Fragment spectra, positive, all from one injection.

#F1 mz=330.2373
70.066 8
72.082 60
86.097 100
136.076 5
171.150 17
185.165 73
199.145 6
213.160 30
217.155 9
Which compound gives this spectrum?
Fragments with one fitting formula: 171.150 C9H19N2O+, 86.097 C5H12N+, 72.082 C4H10N+. Often a marker: 86.097 (leucine or isoleucine immonium); isomers are possible. Formula: undetermined. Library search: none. Retention time: 3.1 min.

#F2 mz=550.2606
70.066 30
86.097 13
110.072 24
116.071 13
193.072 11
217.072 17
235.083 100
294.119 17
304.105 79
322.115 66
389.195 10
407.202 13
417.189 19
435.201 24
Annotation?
Ion C24H36N7O8+, likely [M+H]+ of C24H35N7O8; structure open. Likely class: Polypeptides. Retention time: 2.8 min.
Annotated peaks: 70.066 C4H8N+ | 86.097 C5H12N+ | 110.072 C5H8N3+ | 116.071 C5H10NO2+ | 193.072 C8H9N4O2+ | 235.083 C10H11N4O3+ | 322.115 C13H16N5O5+ | 389.195 C18H25N6O4+ | 407.202 C15H29N5O8+• | 417.189 C19H25N6O5+

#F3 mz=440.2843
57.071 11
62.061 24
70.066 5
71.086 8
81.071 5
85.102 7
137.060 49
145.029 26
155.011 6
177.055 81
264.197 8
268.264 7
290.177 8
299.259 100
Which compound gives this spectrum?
Candidate ion formulas, none certain: C24H42NO4S+ (75% of fragment height). Top candidate: [M+H]+ of C24H41NO4S. Under C24H42NO4S+: fragment formulas: 299.259 C18H35O3+, 290.177 C17H24NO3+, 268.264 C17H34NO+, 264.197 C16H26NO2+, 177.055 C10H9O3+, 145.029 C9H5O2+, 137.060 C8H9O2+, 85.102 C6H13+, 81.071 C6H9+, 71.086 C5H11+, 70.066 C4H8N+, 62.061 C2H8NO+, 57.071 C4H9+. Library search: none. Retention time: 10.6 min.

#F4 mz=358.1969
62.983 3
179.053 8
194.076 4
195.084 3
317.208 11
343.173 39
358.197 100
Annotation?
Candidate ion formulas, none certain: C20H28N3OS+ (65% of fragment height). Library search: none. Retention time: 11.5 min.

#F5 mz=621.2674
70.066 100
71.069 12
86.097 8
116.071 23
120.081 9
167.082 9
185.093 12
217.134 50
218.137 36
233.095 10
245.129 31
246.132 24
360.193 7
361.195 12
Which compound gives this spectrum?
Fragments with one fitting formula: 167.082 C8H11N2O2+, 120.081 C8H10N+, 116.071 C5H10NO2+, 86.097 C5H12N+. Formula: undetermined. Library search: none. Retention time: 5.2 min.

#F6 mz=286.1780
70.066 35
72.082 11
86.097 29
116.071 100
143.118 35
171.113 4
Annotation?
[M+H]+ of C13H23N3O4; a weak lead is Ala-Val-Pro, CC(N)C(=O)NC(C(=O)N1CCCC1C(=O)O)C(C)C or something close to it. Likely class: Carboxylic acids and derivatives. Retention time: 2.3 min.
Annotated peaks: 70.066 C4H8N+ | 72.082 C4H10N+ | 86.097 C5H12N+ | 116.071 C5H10NO2+ | 143.118 C7H15N2O+ | 171.113 C8H15N2O2+
Candidates for C13H23N3O4 [M+H]+, with the chance of each: Ala-Val-Pro, CC(N)C(=O)NC(C(=O)N1CCCC1C(=O)O)C(C)C: 0.51 | Val-Ala-Pro, CC(NC(=O)C(N)C(C)C)C(=O)N1CCCC1C(=O)O: 0.04 | CC(C)CC(N)C(=O)NCC(=O)N1CCCC1C(=O)O: 0.04 | not listed: 0.41

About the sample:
Organism or sample type: Bacteroides vulgatus
Acquired on: Q Exactive
Preparation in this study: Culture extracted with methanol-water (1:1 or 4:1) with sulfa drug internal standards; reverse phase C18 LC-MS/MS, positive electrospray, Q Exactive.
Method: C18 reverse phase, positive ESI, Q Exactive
Treatment: chemical mixture added
Strain: ATCC 8482
Time: 6 h
Extract: methanol-water 1:1
Study: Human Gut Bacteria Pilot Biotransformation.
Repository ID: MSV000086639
